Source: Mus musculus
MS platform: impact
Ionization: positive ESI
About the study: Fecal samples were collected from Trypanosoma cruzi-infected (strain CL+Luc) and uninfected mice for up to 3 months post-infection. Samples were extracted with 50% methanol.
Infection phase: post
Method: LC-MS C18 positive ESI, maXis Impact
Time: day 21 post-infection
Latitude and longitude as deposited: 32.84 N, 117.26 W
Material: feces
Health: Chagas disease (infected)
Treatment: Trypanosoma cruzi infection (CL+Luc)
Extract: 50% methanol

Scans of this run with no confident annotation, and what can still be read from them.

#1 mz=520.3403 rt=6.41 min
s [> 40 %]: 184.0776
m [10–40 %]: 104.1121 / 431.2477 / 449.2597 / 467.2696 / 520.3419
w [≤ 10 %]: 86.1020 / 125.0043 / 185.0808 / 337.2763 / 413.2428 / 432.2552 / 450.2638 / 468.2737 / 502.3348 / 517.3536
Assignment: C26H51NO7P+; most likely C26H50NO7P as [M+H]+. No structure assigned. Class: Glycerophospholipids.

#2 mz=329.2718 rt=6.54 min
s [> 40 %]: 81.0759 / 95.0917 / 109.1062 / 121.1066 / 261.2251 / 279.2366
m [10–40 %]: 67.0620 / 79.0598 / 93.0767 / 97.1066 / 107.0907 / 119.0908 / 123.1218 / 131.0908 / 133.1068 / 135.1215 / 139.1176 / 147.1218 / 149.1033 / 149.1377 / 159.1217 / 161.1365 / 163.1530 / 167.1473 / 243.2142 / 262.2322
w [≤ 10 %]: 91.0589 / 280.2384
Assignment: Ion formula probably C19H37O4+. This scan alone may not settle the call. Much of the strong signal is not assigned to this ion.

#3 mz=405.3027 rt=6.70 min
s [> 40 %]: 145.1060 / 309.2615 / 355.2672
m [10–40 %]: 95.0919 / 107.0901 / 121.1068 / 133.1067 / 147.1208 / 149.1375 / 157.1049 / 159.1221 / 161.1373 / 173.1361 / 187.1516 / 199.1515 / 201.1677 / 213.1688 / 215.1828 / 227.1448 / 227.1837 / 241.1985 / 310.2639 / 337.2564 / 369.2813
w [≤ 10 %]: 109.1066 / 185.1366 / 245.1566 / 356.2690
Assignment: Mass differences fit 2 H2O to 369.2813. Composition C25H41O4+; not identified further. This scan alone may not settle the call. Much of the strong signal is not assigned to this ion.

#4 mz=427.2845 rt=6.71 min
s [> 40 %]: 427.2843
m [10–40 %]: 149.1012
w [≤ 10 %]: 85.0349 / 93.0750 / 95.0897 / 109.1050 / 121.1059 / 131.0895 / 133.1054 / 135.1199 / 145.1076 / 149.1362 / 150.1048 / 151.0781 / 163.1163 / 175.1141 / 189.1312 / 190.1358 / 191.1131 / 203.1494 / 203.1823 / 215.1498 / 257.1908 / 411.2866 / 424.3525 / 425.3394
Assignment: Composition C25H40NaO4+; not identified further. Another ion of the same compound would help confirm this.

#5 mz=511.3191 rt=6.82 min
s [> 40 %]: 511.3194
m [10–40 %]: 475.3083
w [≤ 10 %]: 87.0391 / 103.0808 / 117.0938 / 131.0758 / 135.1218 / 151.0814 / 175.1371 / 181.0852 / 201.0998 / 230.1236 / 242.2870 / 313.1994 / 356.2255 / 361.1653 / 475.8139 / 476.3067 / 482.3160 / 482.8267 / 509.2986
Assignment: Ion formula probably C26H49NaO6P+. Another ion of the same compound would help confirm this.

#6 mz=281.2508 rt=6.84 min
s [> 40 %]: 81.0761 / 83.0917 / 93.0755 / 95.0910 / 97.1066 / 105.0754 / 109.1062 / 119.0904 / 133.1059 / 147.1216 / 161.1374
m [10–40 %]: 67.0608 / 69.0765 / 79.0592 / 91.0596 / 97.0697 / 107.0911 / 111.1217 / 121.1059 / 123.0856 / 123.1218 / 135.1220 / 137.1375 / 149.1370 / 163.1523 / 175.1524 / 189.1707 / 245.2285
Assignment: Mass differences fit 2 H2O to 245.2285. Composition C18H33O2+; not identified further. Much of the strong signal is not assigned to this ion.

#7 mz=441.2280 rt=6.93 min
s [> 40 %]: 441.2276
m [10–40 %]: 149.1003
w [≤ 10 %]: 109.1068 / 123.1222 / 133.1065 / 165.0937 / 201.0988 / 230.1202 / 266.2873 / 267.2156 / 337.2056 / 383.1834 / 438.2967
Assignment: Ion formula probably C24H34NaO6+. This scan alone may not settle the call.

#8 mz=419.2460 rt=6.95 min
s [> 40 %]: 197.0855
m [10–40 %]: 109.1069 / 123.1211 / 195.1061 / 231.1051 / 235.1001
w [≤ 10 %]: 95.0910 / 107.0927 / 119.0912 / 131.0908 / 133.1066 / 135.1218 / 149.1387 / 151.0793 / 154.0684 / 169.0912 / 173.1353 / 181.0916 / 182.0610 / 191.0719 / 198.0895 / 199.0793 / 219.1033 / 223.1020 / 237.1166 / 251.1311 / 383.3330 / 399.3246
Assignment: Ion formula probably C24H35O6+. This scan alone may not settle the call. Much of the strong signal is not assigned to this ion.

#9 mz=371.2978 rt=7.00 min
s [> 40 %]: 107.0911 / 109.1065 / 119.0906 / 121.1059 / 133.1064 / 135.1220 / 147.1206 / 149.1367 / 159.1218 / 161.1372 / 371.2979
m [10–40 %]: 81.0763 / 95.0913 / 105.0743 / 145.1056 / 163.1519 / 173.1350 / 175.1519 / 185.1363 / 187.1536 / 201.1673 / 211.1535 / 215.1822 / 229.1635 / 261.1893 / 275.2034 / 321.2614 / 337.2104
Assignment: Ion formula probably C25H39O2+. This scan alone may not settle the call. Much of the strong signal is not assigned to this ion.

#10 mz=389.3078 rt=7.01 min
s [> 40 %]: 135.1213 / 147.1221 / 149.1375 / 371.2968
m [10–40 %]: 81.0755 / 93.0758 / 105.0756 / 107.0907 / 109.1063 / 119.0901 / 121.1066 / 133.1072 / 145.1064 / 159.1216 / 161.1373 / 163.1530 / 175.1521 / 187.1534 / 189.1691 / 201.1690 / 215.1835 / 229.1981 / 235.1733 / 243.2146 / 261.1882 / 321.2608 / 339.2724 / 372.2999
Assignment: Mass differences fit H2O to 371.2968. Composition C25H41O3+; not identified further. This scan alone may not settle the call. Much of the strong signal is not assigned to this ion.

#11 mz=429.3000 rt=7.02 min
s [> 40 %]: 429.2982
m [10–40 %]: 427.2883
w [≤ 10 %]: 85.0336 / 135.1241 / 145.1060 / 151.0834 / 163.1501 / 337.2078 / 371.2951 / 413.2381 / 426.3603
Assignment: Ion formula probably C25H42NaO4+. This scan alone may not settle the call.

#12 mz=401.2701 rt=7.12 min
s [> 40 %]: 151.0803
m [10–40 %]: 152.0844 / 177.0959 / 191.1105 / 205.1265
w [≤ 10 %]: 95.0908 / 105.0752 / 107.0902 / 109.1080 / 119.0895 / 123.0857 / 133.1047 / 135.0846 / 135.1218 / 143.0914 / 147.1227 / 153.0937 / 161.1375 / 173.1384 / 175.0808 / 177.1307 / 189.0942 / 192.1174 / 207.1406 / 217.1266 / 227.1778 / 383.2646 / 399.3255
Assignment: Ion formula probably C25H37O4+. Much of the strong signal is not assigned to this ion.

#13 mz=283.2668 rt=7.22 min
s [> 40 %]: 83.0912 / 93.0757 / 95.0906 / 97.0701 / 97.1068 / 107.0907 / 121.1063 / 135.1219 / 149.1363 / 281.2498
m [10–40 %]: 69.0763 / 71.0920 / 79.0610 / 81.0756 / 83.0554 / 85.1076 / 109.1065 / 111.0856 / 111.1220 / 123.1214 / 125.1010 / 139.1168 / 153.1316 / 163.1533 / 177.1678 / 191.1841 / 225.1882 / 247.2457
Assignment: Mass differences fit 2 H2O to 247.2457. Ion formula probably C18H35O2+. Much of the strong signal is not assigned to this ion.

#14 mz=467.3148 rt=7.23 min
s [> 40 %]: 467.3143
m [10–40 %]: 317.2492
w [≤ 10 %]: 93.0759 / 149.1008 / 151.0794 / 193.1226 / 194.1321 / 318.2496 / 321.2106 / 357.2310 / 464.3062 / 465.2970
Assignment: Ion formula probably C28H44NaO4+. This scan alone may not settle the call.

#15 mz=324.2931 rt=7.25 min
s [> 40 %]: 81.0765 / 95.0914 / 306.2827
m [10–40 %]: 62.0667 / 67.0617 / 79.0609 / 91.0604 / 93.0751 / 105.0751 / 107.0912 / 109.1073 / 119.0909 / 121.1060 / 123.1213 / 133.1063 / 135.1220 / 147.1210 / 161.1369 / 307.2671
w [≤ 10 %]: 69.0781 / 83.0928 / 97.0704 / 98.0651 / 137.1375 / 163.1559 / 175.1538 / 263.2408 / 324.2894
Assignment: Mass differences fit NH3 to 307.2671, H2O to 306.2827. Ion formula probably C20H38NO2+. This scan alone may not settle the call. Much of the strong signal is not assigned to this ion.

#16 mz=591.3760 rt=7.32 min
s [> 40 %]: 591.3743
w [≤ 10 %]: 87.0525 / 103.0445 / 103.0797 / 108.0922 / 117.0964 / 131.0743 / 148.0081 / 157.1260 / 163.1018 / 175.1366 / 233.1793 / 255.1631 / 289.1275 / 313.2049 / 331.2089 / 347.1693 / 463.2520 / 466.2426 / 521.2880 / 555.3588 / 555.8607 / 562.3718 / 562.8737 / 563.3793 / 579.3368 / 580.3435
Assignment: Mass differences fit CO to 563.3793, 2 H2O to 555.3588. Formula: undetermined. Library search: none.

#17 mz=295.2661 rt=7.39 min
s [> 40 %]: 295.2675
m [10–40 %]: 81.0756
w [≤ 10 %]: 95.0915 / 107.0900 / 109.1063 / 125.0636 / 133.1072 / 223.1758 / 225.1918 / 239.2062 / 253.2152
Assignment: Ion formula probably C19H35O2+. This scan alone may not settle the call.

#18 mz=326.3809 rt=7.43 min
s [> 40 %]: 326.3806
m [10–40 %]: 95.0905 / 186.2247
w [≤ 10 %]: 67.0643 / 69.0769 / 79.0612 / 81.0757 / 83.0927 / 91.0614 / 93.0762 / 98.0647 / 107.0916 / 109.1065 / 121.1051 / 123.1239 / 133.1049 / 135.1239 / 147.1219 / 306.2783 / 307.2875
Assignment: Ion formula probably C22H48N+.

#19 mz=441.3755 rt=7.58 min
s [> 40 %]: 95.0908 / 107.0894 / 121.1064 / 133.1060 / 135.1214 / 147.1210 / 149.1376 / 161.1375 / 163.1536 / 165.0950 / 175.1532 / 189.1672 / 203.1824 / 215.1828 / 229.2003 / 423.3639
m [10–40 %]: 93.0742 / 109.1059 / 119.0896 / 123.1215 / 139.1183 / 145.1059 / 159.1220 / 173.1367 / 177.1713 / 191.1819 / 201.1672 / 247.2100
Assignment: Mass differences fit H2O to 423.3639. Composition C30H49O2+; not identified further. This scan alone may not settle the call. Much of the strong signal is not assigned to this ion.
